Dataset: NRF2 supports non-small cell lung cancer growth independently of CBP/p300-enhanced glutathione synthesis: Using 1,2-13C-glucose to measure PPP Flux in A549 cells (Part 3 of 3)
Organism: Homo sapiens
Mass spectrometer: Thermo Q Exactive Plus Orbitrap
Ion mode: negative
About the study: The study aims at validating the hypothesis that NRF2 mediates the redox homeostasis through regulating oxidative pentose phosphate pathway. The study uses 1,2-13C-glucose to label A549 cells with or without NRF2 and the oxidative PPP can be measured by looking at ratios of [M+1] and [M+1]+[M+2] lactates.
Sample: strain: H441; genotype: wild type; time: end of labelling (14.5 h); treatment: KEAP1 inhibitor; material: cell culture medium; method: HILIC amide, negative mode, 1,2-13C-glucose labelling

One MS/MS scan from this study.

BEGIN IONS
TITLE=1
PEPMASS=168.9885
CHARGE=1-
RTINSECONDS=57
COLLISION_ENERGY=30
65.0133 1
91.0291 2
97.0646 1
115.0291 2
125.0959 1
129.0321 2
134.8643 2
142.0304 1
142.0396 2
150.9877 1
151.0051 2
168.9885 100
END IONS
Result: Likely inorganic or metal-containing ion. This scan alone may not settle the call. Estimated probability 0.78.
